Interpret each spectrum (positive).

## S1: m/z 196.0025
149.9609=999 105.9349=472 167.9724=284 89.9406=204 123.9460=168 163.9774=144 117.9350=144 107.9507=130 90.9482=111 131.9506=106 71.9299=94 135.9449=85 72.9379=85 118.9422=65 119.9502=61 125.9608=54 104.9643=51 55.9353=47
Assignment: Likely inorganic or metal-containing ion. (p = 0.80). Retention time: 560 s. Energy setting: 30.

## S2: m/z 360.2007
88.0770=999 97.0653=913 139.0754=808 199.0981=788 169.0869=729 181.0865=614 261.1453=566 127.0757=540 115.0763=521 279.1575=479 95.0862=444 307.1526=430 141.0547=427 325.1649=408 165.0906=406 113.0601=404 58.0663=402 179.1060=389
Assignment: Ion formula probably C17H30NO7+. (p = 0.66). Retention time: 560 s. Energy setting: 30.
Fragment ions: 58.0663 C3H8N+; 88.0770 C4H10NO+; 95.0862 C7H11+; 97.0653 C6H9O+; 113.0601 C6H9O2+; 115.0763 C6H11O2+; 127.0757 C7H11O2+; 139.0754 C8H11O2+; 141.0547 C7H9O3+; 165.0906 C10H13O2+; 169.0869 C9H13O3+; 181.0865 C10H13O3+; 199.0981 C10H15O4+; 325.1649 C17H25O6+ loss of H2O + NH3
Chance of each structure for C17H29NO7 [M+H]+: 0.13 COCC1OC(C)CC1OCCNC(=O)C12COC(C(C)O1)C2OC; 0.87 other

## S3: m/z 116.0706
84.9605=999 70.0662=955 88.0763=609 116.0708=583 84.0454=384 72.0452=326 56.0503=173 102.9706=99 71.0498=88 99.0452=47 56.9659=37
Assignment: Likely formula C5H9NO2 ([M+H]+, ion C5H10NO2+). (p = 0.77). Retention time: 562 s. Energy setting: 30.
Fragment ions: 56.0503 C3H6N+ loss of C2H4O2; 70.0662 C4H8N+ loss of CH2O2; 71.0498 C4H7O+ loss of CH3NO; 72.0452 C3H6NO+ loss of C2H4O; 84.0454 C4H6NO+ loss of CH4O; 88.0763 C4H10NO+ loss of CO; 99.0452 C5H7O2+ loss of NH3; 116.0708 C5H10NO2+ (precursor)

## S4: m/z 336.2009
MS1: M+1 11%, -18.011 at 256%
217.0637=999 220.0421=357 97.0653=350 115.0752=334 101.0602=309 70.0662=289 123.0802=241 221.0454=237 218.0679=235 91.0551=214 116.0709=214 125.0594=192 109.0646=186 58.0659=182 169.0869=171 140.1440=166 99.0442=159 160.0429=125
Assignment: Composition C15H30NO7+; not identified further. A better scan would help confirm this. (p = 0.92). Retention time: 562 s. Energy setting: 30.
Fragment ions: 91.0551 C7H7+; 97.0653 C6H9O+; 99.0442 C5H7O2+; 101.0602 C5H9O2+; 109.0646 C7H9O+; 115.0752 C6H11O2+; 123.0802 C8H11O+; 125.0594 C7H9O2+; 169.0869 C9H13O3+

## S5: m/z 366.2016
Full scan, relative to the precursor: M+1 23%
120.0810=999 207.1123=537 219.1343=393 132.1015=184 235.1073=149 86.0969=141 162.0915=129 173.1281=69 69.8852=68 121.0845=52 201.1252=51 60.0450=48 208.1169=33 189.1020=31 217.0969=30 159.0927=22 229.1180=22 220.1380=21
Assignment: Likely formula C18H27N3O5 ([M+H]+, ion C18H28N3O5+). Class: Polypeptides. (p = 1.00). Retention time: 563 s. Energy setting: 30.
Fragment ions: 60.0450 C2H6NO+; 86.0969 C5H12N+; 120.0810 C8H10N+; 132.1015 C6H14NO2+; 162.0915 C10H12NO+; 219.1343 C9H19N2O4+
Chance of each structure for C18H27N3O5 [M+H]+: 0.30 Phe-Ser-Leu, CC(C)CC(NC(=O)C(CO)NC(=O)C(N)Cc1ccccc1)C(=O)O; 0.07 Phe-Ser-Ile, CCC(C)C(NC(=O)C(CO)NC(=O)C(N)Cc1ccccc1)C(=O)O; 0.63 other

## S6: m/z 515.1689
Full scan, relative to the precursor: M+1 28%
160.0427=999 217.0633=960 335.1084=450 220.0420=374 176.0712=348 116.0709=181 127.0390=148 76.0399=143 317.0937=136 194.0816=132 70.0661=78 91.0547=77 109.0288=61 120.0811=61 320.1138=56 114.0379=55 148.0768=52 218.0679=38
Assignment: Mass differences fit C6H12O6 to 335.1084. Low-mass fragments fit 127.0390 C6H7O3+, 120.0811 C8H10N+, 116.0709 C5H10NO2+, 109.0288 C6H5O2+, 91.0547 C7H7+, 76.0399 C2H6NO2+. No formula scored well. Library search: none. Retention time: 563 s. Energy setting: 30.

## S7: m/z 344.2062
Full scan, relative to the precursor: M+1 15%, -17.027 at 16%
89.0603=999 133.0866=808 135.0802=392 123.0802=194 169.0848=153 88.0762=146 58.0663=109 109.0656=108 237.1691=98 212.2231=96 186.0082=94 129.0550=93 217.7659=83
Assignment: Likely formula C17H26O6 ([M+NH4]+, ion C17H30NO6+). (p = 0.86). Retention time: 563 s. Energy setting: 30.
Fragment ions: 89.0603 C4H9O2+; 109.0656 C7H9O+; 123.0802 C8H11O+; 129.0550 C6H9O3+; 133.0866 C6H13O3+; 135.0802 C9H11O+

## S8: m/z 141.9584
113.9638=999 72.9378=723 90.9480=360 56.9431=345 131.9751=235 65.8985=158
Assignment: Likely inorganic or metal-containing ion. (p = 0.80). Retention time: 564 s. Energy setting: 30.

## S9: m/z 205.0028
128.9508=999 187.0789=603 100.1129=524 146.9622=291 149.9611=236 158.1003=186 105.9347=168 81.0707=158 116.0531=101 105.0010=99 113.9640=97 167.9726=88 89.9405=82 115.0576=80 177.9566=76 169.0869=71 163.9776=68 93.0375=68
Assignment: Likely inorganic or metal-containing ion. (p = 0.80). Retention time: 565 s. Energy setting: 30.

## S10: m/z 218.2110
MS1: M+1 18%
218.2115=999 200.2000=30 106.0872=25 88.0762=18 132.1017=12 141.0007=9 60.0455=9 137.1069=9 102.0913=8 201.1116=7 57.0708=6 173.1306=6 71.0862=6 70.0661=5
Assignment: Composition C12H28NO2+; not identified further. (p = 1.00). Retention time: 566 s. Energy setting: 30.
Fragment ions: 57.0708 C4H9+; 71.0862 C5H11+; 218.2115 C12H28NO2+ (precursor)

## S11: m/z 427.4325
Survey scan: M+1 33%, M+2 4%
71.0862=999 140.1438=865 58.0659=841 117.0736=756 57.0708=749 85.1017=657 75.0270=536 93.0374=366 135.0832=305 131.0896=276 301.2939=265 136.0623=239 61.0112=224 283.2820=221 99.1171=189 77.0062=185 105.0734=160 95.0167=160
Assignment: Low-mass fragments fit 140.1438 C9H18N+, 136.0623 C5H6N5+, 99.1171 C7H15+, 85.1017 C6H13+, 71.0862 C5H11+. No formula scored well. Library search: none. Retention time: 567 s. Energy setting: 30.

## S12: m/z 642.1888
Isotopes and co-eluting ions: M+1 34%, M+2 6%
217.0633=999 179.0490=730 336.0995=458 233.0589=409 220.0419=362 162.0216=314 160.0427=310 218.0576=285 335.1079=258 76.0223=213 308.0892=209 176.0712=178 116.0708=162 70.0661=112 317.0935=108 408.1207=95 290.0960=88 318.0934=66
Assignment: Likely formula C26H35N5O10S2 ([M+H]+, ion C26H36N5O10S2+). Class: Carboxylic acids and derivatives. (p = 0.77). Retention time: 567 s. Energy setting: 30.
Fragment ions: 70.0661 C4H8N+; 76.0223 C2H6NS+; 116.0708 C5H10NO2+; 160.0427 C6H10NO2S+; 176.0712 C10H10NO2+; 218.0576 C10H8N3O3+; 408.1207 C13H22N5O8S+

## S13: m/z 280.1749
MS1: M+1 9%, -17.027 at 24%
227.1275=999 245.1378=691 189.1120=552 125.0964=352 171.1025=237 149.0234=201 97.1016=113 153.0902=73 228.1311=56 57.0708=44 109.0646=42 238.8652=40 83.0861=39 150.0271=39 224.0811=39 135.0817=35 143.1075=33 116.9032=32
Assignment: Tentatively the lipid MG 9:1;O2 (C12H22O6, [M+NH4]+). Retention time: 569 s. Energy setting: 30.

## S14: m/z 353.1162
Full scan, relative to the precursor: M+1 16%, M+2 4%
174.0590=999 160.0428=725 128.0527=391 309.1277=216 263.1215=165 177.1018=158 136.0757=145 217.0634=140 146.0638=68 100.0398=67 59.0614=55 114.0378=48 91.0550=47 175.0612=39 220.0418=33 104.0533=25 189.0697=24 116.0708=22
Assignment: [M+H]+ of C16H20N2O5S; best candidate, uncertain: Benzylpenicilloic acid, CC1(C)SC(C(NC(=O)Cc2ccccc2)C(=O)O)NC1C(=O)O. Class: Carboxylic acids and derivatives. (p = 0.69). Retention time: 569 s. Energy setting: 30.
Fragment ions: 59.0614 C2H7N2+; 91.0550 C7H7+; 100.0398 C4H6NO2+; 114.0378 C5H8NS+; 128.0527 C6H10NS+; 136.0757 C8H10NO+; 146.0638 C6H12NOS+; 160.0428 C6H10NO2S+; 174.0590 C7H12NO2S+; 263.1215 C14H19N2OS+ loss of C2H2O4; 309.1277 C15H21N2O3S+ loss of CO2
Chance of each structure for C16H20N2O5S [M+H]+: 0.69 Benzylpenicilloic acid, CC1(C)SC(C(NC(=O)Cc2ccccc2)C(=O)O)NC1C(=O)O; 0.07 CC1(C)C(C(=O)O)N2C(=O)C(NC(=O)Cc3ccccc3)C2[SH]1O; 0.24 other

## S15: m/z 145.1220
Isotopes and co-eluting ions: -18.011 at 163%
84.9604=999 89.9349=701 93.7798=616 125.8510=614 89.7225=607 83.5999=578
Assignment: Likely formula C8H16O2 ([M+H]+, ion C8H17O2+). Much of the strong signal is not assigned to this ion. Retention time: 569 s. Energy setting: 30.

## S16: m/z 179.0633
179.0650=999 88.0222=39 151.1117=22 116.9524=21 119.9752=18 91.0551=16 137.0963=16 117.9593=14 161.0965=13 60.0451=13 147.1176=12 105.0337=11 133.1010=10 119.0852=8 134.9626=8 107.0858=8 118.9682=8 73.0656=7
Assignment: Likely inorganic or metal-containing ion. A better scan would help confirm this. (p = 0.78). Retention time: 570 s. Energy setting: 30.

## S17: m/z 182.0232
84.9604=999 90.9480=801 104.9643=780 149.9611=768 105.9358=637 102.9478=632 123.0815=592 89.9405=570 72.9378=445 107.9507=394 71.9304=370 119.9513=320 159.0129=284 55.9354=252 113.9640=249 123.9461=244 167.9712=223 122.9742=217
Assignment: Likely inorganic or metal-containing ion. (p = 0.80). Retention time: 570 s. Energy setting: 30.

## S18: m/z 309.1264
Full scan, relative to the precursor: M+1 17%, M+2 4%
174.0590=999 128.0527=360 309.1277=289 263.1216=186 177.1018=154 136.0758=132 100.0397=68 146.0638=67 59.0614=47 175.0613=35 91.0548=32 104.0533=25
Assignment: [M+H]+ of C15H20N2O3S, probably benzylpenilloic acid, CC1(C)SC(CNC(=O)Cc2ccccc2)NC1C(=O)O. Class: Carboxylic acids and derivatives. (p = 0.78). Retention time: 571 s. Energy setting: 30.
Fragment ions: 59.0614 C2H7N2+; 100.0397 C4H6NO2+; 128.0527 C6H10NS+; 136.0758 C8H10NO+; 146.0638 C6H12NOS+; 174.0590 C7H12NO2S+; 263.1216 C14H19N2OS+ loss of CH2O2; 309.1277 C15H21N2O3S+ (precursor)
Chance of each structure for C15H20N2O3S [M+H]+: 0.78 benzylpenilloic acid, CC1(C)SC(CNC(=O)Cc2ccccc2)NC1C(=O)O; 0.22 other

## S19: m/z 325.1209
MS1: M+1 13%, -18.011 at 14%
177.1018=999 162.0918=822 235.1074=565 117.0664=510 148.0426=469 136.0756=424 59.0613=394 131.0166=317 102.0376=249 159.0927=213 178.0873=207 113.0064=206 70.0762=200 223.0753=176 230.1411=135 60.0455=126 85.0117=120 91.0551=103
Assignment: Low-mass fragments fit 159.0927 C10H11N2+, 117.0664 C4H9N2O2+, 91.0551 C7H7+. No formula scored well. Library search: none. Retention time: 571 s. Energy setting: 30.

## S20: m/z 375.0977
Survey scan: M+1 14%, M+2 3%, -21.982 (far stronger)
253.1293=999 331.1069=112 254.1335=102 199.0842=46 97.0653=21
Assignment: Ion formula probably C16H20N2NaO5S+. Retention time: 571 s. Energy setting: 30.

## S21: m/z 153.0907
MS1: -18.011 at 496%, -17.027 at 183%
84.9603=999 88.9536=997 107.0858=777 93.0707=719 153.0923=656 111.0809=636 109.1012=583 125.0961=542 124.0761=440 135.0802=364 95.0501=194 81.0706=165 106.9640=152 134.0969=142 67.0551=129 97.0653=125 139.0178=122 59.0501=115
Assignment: Likely formula C9H12O2 ([M+H]+, ion C9H13O2+). (p = 0.72). Retention time: 572 s. Energy setting: 30.
Fragment ions: 59.0501 C3H7O+ loss of C6H6O; 67.0551 C5H7+ loss of C4H6O2; 81.0706 C6H9+ loss of C3H4O2; 93.0707 C7H9+ loss of C2H4O2; 95.0501 C6H7O+ loss of C3H6O; 97.0653 C6H9O+ loss of C3H4O; 107.0858 C8H11+ loss of CH2O2; 109.1012 C8H13+ loss of CO2; 111.0809 C7H11O+ loss of C2H2O; 125.0961 C8H13O+ loss of CO; 135.0802 C9H11O+ loss of H2O; 153.0923 C9H13O2+ (precursor)
Chance of each structure for C9H12O2 [M+H]+: 0.05 [(2Z,4Z)-hepta-2,4,6-trienyl] acetate, C=CC=CC=CCOC(C)=O; 0.05 2-bicyclo[2.2.1]hept-5-enyl acetate, CC(=O)OC1CC2C=CC1C2; 0.90 other

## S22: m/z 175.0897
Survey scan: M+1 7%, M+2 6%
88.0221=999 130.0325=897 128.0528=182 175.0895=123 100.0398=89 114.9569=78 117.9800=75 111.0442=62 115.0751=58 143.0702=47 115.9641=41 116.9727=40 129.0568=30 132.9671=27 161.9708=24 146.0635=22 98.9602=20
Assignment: Likely formula C7H14N2OS ([M+H]+, ion C7H15N2OS+). (p = 0.87). Retention time: 572 s. Energy setting: 30.
Fragment ions: 88.0221 C3H6NS+ loss of C4H9NO; 128.0528 C6H10NS+ loss of CH5NO; 130.0325 C5H8NOS+ loss of C2H7N; 175.0895 C7H15N2OS+ (precursor)
Chance of each structure for C7H14N2OS [M+H]+: 0.36 N,N-dimethylmorpholine-4-carbothioamide, CN(C)C(=S)N1CCOCC1; 0.64 other

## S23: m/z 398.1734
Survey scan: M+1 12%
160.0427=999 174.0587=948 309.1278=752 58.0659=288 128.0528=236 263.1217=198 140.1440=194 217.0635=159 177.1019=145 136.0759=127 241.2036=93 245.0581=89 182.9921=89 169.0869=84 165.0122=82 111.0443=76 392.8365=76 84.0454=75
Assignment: Low-mass fragments fit 169.0869 C9H13O3+, 140.1440 C9H18N+, 136.0759 C8H10NO+, 111.0443 C6H7O2+. No formula scored well. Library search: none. Retention time: 572 s. Energy setting: 30.

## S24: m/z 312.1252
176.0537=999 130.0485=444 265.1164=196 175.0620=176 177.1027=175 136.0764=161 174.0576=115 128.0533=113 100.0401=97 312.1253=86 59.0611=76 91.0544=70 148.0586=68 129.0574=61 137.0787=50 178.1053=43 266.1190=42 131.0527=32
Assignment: Low-mass fragments fit 136.0764 C8H10NO+, 100.0401 C4H6NO2+, 91.0544 C7H7+, 59.0611 C2H7N2+. No formula scored well. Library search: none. Retention time: 572 s. Energy setting: 30.

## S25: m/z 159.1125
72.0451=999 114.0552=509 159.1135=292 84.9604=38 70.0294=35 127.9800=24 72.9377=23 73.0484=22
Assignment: [M+H]+ of C7H14N2O2; best candidate, uncertain: N,N-dimethylmorpholine-4-carboxamide, CN(C)C(=O)N1CCOCC1. (p = 0.55). Retention time: 573 s. Energy setting: 30.
Fragment ions: 72.0451 C3H6NO+ loss of C4H9NO; 114.0552 C5H8NO2+ loss of C2H7N; 159.1135 C7H15N2O2+ (precursor)
Chance of each structure for C7H14N2O2 [M+H]+: 0.55 N,N-dimethylmorpholine-4-carboxamide, CN(C)C(=O)N1CCOCC1; 0.45 other

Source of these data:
Sample origin: Homo sapiens
Instrument: Agilent 6545 QTOF
Strain: MDA-MB-231
Genotype: KDM2B knockdown (shKDM2B)
Material: breast cancer cells
Extract: 80% methanol
Sample: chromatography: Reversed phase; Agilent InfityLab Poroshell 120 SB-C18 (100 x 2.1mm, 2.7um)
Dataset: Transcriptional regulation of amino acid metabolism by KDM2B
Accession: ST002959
